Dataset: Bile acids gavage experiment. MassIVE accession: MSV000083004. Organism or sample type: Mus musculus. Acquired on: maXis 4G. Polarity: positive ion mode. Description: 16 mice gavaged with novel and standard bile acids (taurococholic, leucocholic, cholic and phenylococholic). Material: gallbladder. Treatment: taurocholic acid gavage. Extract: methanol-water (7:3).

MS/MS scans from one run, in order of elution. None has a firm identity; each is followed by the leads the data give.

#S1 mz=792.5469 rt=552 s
moderate (5 to 30%) | 649.513	147.106	133.090	363.286	213.108	146.988	133.105	191.127 [C9H19O4+]	177.113	159.137 [C9H19O2+]	209.133 [C16H17+]	204.180	605.546	206.150	184.037 [C4H11NO5P+]	461.261	235.151	172.111 [C12H14N+]	505.295 [C25H46O8P+]	145.122 [C8H17O2+]	103.075 [C5H11O2+]
intense (over 30%) | 184.075
Identity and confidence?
Tentative composition C45H79NO8P+. Likely class: Glycerophospholipids. Estimated probability 0.76.

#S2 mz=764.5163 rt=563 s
faint (up to 5%) | 622.496 [C37H69NO4P+]	186.074	120.970 [C2H2O4P+]	761.577	119.089	91.061	95.092	338.283	625.515	133.091	135.120
moderate (5 to 30%) | 623.501	164.008	624.500	185.075	337.265	177.114	147.103 [C7H15O3+]	203.180 [C15H23+]	191.126	109.106
intense (over 30%) | 184.074 [C5H15NO4P+]
Annotation?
Tentative composition C43H75NO8P+. Estimated probability 0.90.

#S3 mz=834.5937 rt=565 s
moderate (5 to 30%) | 832.585	775.522 [C45H76O8P+]	649.510	133.091	773.505	651.535	776.516	776.598	185.079	652.542	177.113	191.129 [C9H19O4+]	650.513	777.595	832.524	627.542	629.534	178.095	778.599
intense (over 30%) | 184.075	146.983 [C4H4O4P+]	834.597 [precursor]
What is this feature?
Tentative composition C48H85NO8P+. Estimated probability 0.66.

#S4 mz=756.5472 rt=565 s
faint (up to 5%) | 191.128 [C9H19O4+]	574.486 [C36H64NO4+]	477.286	145.116	180.106	185.073	315.154	95.090	213.117	221.135	577.366	177.115
moderate (5 to 30%) | 146.984 [C4H4O4P+]	573.477	133.089	697.470	86.103	147.102 [C7H15O3+]	756.547 [precursor]	205.139	551.522 [C39H67O+]
intense (over 30%) | 184.074 [C5H15NO4P+]
What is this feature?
Likely the lipid PC 34:3 (C42H78NO8P, [M+H]+). Estimated probability 0.76.

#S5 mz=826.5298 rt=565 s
moderate (5 to 30%) | 643.465	86.103	767.500 [C46H72O7P+]	133.090	146.985 [C4H4O4P+]	644.463	423.311 [C25H43O5+]	645.477	769.471	147.106	191.125	765.512	824.508	213.107	311.145 [C23H19O+]	824.573	159.135	293.199	313.125 [C22H17O2+]	273.129 [C20H17O+]
intense (over 30%) | 184.072 [C5H15NO4P+]	826.527
What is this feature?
Tentative composition C48H77NO8P+. Estimated probability 0.64.

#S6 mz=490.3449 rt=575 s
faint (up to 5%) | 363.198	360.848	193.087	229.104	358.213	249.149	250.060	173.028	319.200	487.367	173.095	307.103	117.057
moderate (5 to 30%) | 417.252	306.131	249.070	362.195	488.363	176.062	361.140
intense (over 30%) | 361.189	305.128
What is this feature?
Tentative composition C29H49NO3P+. This scan alone may not settle the call.

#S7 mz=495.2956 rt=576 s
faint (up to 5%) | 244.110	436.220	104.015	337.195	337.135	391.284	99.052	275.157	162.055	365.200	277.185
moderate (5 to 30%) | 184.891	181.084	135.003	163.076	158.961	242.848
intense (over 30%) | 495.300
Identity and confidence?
Tentative composition C29H45NaO3P+. Another ion of the same compound would help confirm this.

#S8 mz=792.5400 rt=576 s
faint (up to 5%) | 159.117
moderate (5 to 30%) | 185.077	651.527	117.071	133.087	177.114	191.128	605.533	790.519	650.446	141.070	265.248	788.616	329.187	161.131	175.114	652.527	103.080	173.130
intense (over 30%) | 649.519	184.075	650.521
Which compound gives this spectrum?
Tentative composition C45H77NO8P+. What was isolated is the M+2 isotope of that ion. Estimated probability 0.72.

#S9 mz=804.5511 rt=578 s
faint (up to 5%) | 185.082 [C9H13O4+]	213.106	257.139 [C13H21O5+]	133.089	237.112	414.263	159.140	121.105	227.118	103.078	621.481	123.081	173.150	184.031
moderate (5 to 30%) | 146.983 [C4H4O4P+]	191.129 [C9H19O4+]	625.518	413.266	749.513 [C43H74O8P+]	199.094	147.108
intense (over 30%) | 184.073 [C5H15NO4P+]
Annotation?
Likely formula C46H78NO8P ([M+H]+, ion C46H79NO8P+). Likely class: Glycerophospholipids. Estimated probability 0.91.

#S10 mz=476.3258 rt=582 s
faint (up to 5%) | 136.012	151.116	251.120	347.129	349.180	231.094	149.022	159.027	460.313	235.137
moderate (5 to 30%) | 403.239 [C24H36O3P+]	348.177	292.118	135.008	236.053	147.119	404.239 [C23H35NO3P+]	134.991	473.372
intense (over 30%) | 291.113 [C16H20O3P+]	347.177 [C20H28O3P+]	235.051 [C12H12O3P+]
Best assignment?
Likely formula C28H43O3P ([M+NH4]+, ion C28H47NO3P+). Likely class: Benzene and substituted derivatives. Estimated probability 0.85.
Ranked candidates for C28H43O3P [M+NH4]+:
  0.41 bis(2,4-ditert-butylphenyl) hydrogen phosphite, CC(C)(C)c1ccc(OP(O)Oc2ccc(C(C)(C)C)cc2C(C)(C)C)c(C(C)(C)C)c1
  0.59 none of these

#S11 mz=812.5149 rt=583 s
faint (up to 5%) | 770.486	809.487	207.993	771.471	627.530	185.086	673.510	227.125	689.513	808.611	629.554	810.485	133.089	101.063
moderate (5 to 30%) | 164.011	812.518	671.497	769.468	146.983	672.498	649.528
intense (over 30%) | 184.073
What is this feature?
Tentative composition C45H76NNaO8P+. Estimated probability 0.83.

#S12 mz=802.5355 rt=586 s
moderate (5 to 30%) | 191.130	115.081	249.172	185.085	619.469	103.080	679.422	252.880	133.091	179.121	177.112	235.186	432.281	205.140	219.127	115.110	186.108	367.174	281.189	293.128 [C16H22O3P+]	209.114
intense (over 30%) | 184.075
Which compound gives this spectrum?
Tentative composition C46H77NO8P+. Estimated probability 0.76.

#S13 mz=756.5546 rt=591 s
faint (up to 5%) | 185.080	697.469	173.161	335.261	615.567	583.044	481.276	697.526	308.177
moderate (5 to 30%) | 573.467	147.105	205.139	191.125	255.119 [C20H15+]	237.144	226.958	223.095 [C12H15O4+]	270.975	235.150 [C18H19+]	135.006
intense (over 30%) | 184.075	756.557 [precursor]
Best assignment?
Likely the lipid PC 34:3 (C42H78NO8P, [M+H]+). This scan alone may not settle the call. Estimated probability 0.79.

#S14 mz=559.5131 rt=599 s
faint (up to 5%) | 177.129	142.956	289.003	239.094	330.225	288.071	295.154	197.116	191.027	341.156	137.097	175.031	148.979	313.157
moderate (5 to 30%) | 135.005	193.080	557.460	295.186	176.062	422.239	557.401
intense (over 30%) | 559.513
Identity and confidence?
The ion is C34H68N2NaO2+. Another ion of the same compound would help confirm this.

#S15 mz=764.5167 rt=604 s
moderate (5 to 30%) | 239.232	625.523 [C41H69O4+]	158.964	313.272 [C19H37O3+]	185.082 [C9H13O4+]	118.075	103.079	244.979	227.125	83.093	385.265	441.247	454.284	409.206	119.090	226.958	282.278 [C18H36NO+]	270.971
intense (over 30%) | 184.074 [C5H15NO4P+]	623.502	624.502	164.011 [C4H7NO4P+]
Which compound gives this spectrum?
Tentative composition C43H75NO8P+. Estimated probability 0.82.

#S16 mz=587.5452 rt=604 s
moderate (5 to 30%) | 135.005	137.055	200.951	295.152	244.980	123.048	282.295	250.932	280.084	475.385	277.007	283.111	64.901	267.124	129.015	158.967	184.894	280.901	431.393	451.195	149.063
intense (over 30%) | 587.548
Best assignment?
Tentative composition C36H72N2NaO2+. Another ion of the same compound would help confirm this.

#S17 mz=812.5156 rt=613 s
faint (up to 5%) | 351.180
moderate (5 to 30%) | 120.968 [C2H2O4P+]	812.516 [precursor]	672.515	769.489 [C45H70O8P+]	808.478	441.241	770.497	191.129 [C9H19O4+]	146.985 [C4H4O4P+]	270.983	649.522 [C43H69O4+]	808.572	809.478	673.511	226.952	86.102	487.219	448.292
intense (over 30%) | 184.075	164.009	671.497
What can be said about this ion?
Tentative composition C47H75NO8P+. This scan alone may not settle the call. Estimated probability 0.75.

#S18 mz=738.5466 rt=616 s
faint (up to 5%) | 319.216
moderate (5 to 30%) | 226.951	103.079	251.127	135.001	213.116	237.098 [C9H17O7+]	221.120	132.991	405.343	600.517 [C35H70NO6+]	283.161	181.120 [C9H18NaO2+]	291.160	156.051 [C3H10NO6+]	250.040	313.262	481.177	218.927	439.215	599.496
intense (over 30%) | 738.549 [precursor]
Which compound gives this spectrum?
Tentative composition C40H77NNaO9+. Another ion of the same compound would help confirm this. Estimated probability 0.87.

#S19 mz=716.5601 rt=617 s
moderate (5 to 30%) | 282.285	252.264	253.269	226.945	310.929	518.480 [C30H64NO5+]	139.079	216.930	283.157	179.105 [C11H15O2+]	519.495 [C38H63+]	133.087	203.162	265.270	282.241 [C17H32NO2+]	219.116 [C17H15+]	235.133 [C14H19O3+]	164.924	87.048	411.217	300.946
intense (over 30%) | 264.268 [C18H34N+]
What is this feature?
Likely the lipid HexCer 34:1;O3 (C40H77NO9, [M+H]+). Estimated probability 0.76.

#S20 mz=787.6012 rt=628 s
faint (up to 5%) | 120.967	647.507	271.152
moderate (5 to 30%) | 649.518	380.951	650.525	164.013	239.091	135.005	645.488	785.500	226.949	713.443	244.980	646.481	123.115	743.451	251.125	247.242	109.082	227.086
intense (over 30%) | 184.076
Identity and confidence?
Tentative composition C44H85NO8P+. What was isolated is the M+1 isotope of that ion. Estimated probability 0.60.

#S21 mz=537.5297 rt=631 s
moderate (5 to 30%) | 283.281	281.290	299.307 [C18H39N2O+]	163.081	135.001	311.297 [C20H39O2+]	255.259	267.116	235.131	139.058	253.135	296.164	158.975	200.950	272.257 [C16H34NO2+]	97.069	151.152	175.036	229.004	251.085	419.195
intense (over 30%) | 282.279 [C18H36NO+]
What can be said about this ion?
Tentative composition C34H69N2O2+. This scan alone may not settle the call. Estimated probability 0.74.
Ranked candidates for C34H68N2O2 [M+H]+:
  0.24 N-[2-(hexadecanoylamino)ethyl]hexadecanamide, CCCCCCCCCCCCCCCC(=O)NCCNC(=O)CCCCCCCCCCCCCCC
  0.76 none of these

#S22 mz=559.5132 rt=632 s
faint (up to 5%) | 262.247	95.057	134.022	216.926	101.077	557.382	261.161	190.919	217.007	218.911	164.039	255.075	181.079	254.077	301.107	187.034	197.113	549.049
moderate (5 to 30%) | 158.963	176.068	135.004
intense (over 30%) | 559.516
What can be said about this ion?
Tentative composition C34H68N2NaO2+. Another ion of the same compound would help confirm this.
